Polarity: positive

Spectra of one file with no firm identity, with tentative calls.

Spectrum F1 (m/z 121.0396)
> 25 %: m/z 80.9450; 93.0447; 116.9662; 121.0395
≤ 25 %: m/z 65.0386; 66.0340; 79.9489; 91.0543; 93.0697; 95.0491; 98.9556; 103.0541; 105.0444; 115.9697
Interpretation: Composition C6H5N2O+; not identified further.

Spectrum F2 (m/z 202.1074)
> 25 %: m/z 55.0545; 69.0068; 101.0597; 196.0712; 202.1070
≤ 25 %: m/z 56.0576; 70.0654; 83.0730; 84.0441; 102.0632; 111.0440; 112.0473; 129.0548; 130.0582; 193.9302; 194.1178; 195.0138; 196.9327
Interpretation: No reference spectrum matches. Formula: undetermined. Neutral losses: C3H9NO2 to 111.0440, C5H8O4 to 70.0654. Fragments with one fitting formula: 129.0548 C6H9O3+, 111.0440 C6H7O2+, 101.0597 C5H9O2+, 84.0441 C4H6NO+, 70.0654 C4H8N+, 55.0545 C4H7+.

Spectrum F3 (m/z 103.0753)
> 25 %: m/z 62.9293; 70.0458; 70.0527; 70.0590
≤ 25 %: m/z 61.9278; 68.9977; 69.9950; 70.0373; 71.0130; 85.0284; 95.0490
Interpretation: Ion formula probably C5H11O2+. Much of the strong signal is not assigned to this ion.

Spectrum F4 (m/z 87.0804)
> 25 %: m/z 59.0496 [C3H7O+ (loss of C2H4)]; 69.0702 [C5H9+ (loss of H2O)]; 69.9805
≤ 25 %: m/z 71.0499 [C4H7O+ (loss of CH4)]
Interpretation: Ion C5H11O+, likely [M+H]+ of C5H10O; structure open.
Ranked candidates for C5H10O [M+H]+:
2-methylbutanal, CCC(C)C=O (33%)
1-Penten-3-ol, C=CC(O)CC (11%)
2-methyl-3-buten-2-ol, C=CC(C)(C)O (10%)
Tetrahydropyran, C1CCOCC1 (10%)
none of these (36%)

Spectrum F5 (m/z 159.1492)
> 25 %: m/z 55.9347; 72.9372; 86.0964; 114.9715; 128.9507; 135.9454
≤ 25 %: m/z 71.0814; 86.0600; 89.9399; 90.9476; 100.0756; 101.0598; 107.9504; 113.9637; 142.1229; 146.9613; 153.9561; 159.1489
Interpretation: [M+H]+ of C8H18N2O, probably C3:0 Cadaverine, CCC(=O)NCCCCCN. Much of the strong signal is not assigned to this ion.

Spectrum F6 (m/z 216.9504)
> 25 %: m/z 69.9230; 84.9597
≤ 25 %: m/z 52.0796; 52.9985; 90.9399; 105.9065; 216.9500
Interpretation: Reads as inorganic or metal-containing ion.

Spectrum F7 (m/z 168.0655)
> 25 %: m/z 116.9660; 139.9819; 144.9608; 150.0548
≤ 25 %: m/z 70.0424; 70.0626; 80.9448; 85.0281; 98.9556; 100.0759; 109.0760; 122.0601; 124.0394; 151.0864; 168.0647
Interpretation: Ion formula probably C8H10NO3+. The call may need more than this one scan. Much of the strong signal is not assigned to this ion.

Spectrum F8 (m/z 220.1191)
> 25 %: m/z 160.0621 [C7H6N5+ (loss of C3H8O)]; 202.1091 [C10H12N5+ (loss of H2O)]; 220.1196 [C10H14N5O+ (precursor)]
≤ 25 %: m/z 84.0445; 130.0502; 193.9302; 194.1184; 195.0133; 195.0875; 195.9312; 196.0724; 204.1469
Interpretation: Ion formula probably C10H14N5O+. The call may need more than this one scan.
Ranked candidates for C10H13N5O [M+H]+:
Zeatin, CC(=CCNc1nc[nH]c2ncnc1-2)CO (33%)
1-(6-amino-7H-purin-2-yl)-3-methylbut-2-en-1-ol, CC(C)=CC(O)c1nc(N)c2[nH]cnc2n1 (7%)
C=C(C)C(O)CNc1ncnc2nc[nH]c12 (in silico) (3%)
none of these (57%)

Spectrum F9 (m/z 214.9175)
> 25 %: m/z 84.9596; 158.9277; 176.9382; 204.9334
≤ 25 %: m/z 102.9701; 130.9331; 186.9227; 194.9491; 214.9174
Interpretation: Reads as inorganic or metal-containing ion.

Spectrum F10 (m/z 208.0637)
> 25 %: m/z 119.0159 [C4H7O2S+ (loss of C3H7NO2)]; 144.0657 [C6H10NO3+ (loss of CH4OS)]; 191.0365 [C7H11O4S+ (loss of NH3)]; 196.0714
≤ 25 %: m/z 69.0335 [C4H5O+ (loss of C3H9NO3S)]; 69.9297; 70.0630; 87.0439 [C4H7O2+ (loss of C3H7NO2S)]; 98.0601 [C5H8NO+ (loss of C2H6O3S)]; 101.0052 [C4H5OS+ (loss of C3H9NO3)]; 116.9664; 126.0550 [C6H8NO2+ (loss of CH6O2S)]; 139.9823; 188.9247; 194.0669; 194.0832; 194.1181; 195.0133
Interpretation: Ion C7H14NO4S+, likely [M+H]+ of C7H13NO4S; structure open.
Ranked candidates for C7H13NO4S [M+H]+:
N-Acetylmethionine sulfoxide, CC(=O)NC(CCS(C)=O)C(=O)O (22%)
Isobuteine, CC(CSCC(N)C(=O)O)C(=O)O (4%)
none of these (74%)

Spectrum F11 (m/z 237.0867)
> 25 %: m/z 146.0597 [C9H8NO+ (loss of C2H5NO3)]; 213.9221
≤ 25 %: m/z 55.9348; 74.0238 [C2H4NO2+ (loss of C9H9NO2)]; 169.9320; 183.9125; 195.0874; 196.0713; 203.9373; 237.0864 [C11H13N2O4+ (precursor)]
Interpretation: Ion formula probably C11H13N2O4+.
Ranked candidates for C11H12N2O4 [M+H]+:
3-(3-hydroxy-2-oxo-2,3-dihydro-1H-indol-3-yl)-alanine, NC(CC1(O)C(=O)Nc2ccccc21)C(=O)O (35%)
2-amino-3-[(3S)-3-hydroperoxyindol-3-yl]propanoic acid, NC(CC1(OO)C=Nc2ccccc21)C(=O)O (4%)
none of these (61%)

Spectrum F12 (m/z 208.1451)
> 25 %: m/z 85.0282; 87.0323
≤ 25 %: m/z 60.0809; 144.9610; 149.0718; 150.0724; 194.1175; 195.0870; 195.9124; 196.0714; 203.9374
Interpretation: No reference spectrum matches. Formula: undetermined. Fragments with one fitting formula: 60.0809 C3H10N+.

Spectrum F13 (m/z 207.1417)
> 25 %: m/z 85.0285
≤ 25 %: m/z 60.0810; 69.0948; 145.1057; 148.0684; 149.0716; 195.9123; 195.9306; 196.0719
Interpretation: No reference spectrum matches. Formula: undetermined.

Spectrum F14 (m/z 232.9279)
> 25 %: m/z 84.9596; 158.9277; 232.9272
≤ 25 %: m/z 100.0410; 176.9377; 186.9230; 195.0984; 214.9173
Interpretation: Reads as inorganic or metal-containing ion.

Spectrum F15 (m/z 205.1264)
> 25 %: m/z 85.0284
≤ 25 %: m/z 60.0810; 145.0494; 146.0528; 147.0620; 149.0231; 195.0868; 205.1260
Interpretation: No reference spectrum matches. Formula: undetermined.

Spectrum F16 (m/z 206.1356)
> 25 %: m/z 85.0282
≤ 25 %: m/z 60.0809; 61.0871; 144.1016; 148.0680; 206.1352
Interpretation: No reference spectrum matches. Formula: undetermined.

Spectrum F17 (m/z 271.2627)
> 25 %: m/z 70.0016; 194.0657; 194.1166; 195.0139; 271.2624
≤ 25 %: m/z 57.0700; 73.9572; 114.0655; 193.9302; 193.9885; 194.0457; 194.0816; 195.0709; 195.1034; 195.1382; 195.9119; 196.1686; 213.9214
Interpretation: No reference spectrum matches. Formula: undetermined. Fragments with one fitting formula: 57.0700 C4H9+.

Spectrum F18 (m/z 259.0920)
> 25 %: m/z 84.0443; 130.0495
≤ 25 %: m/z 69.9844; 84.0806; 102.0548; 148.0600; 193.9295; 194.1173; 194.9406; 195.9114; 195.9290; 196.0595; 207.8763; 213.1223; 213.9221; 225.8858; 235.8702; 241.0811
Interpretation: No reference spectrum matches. Formula candidates: C10H15N2O6+ (score 0.92, explains 48%). The first would be C10H14N2O6 as [M+H]+. Assuming C10H15N2O6+: fragment formulas: 241.0811 C10H13N2O5+, 196.0595 C9H10NO4+, 148.0600 C5H10NO4+, 130.0495 C5H8NO3+, 102.0548 C4H8NO2+, 84.0806 C5H10N+, 84.0443 C4H6NO+. Neutral losses: H2O to 241.0811, C5H7NO3 to 130.0495.

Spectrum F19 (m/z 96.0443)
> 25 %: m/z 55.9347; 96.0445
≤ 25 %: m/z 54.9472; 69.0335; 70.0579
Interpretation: Ion formula probably C5H6NO+. Much of the strong signal is not assigned to this ion.

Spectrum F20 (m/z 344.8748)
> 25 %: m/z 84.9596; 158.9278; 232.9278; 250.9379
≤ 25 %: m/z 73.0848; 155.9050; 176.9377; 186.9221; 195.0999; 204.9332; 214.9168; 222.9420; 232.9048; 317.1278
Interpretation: Reads as inorganic or metal-containing ion.

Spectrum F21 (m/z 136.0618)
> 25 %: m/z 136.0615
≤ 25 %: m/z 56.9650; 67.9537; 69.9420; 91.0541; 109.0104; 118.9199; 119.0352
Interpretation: Ion formula probably C5H6N5+.

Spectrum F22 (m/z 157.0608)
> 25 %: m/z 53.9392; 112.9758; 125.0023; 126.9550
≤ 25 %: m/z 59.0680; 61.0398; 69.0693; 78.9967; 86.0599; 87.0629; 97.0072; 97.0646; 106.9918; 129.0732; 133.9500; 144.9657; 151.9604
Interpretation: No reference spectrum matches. Formula: undetermined. Fragments with one fitting formula: 86.0599 C4H8NO+, 69.0693 C5H9+.

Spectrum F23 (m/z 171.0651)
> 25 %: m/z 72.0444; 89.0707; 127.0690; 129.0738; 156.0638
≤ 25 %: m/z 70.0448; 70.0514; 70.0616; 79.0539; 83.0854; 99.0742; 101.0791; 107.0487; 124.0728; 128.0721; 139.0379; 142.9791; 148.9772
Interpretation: Ion formula probably C8H11O4+. Much of the strong signal is not assigned to this ion.

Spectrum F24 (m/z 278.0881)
> 25 %: m/z 114.0545 [C5H8NO2+ (loss of C6H4N4O2)]; 195.0743 [C7H9N5O2+•]
≤ 25 %: m/z 86.0598 [C4H8NO+ (loss of C7H4N4O3)]; 121.0605; 149.0229 [C8H5O3+ (loss of C3H7N5O)]; 194.1173; 195.9118; 196.1682
Interpretation: Ion formula probably C11H12N5O4+.
Ranked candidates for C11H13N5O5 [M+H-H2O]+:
Azidamfenicol, [N-]=[N+]=NCC(=O)NC(CO)C(O)c1ccc([N+](=O)[O-])cc1 (30%)
none of these (70%)

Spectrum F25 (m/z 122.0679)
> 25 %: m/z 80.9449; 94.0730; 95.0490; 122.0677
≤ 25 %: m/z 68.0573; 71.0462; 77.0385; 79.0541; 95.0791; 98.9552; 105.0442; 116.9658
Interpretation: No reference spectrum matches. Formula: undetermined. Neutral losses: CO to 94.0730.
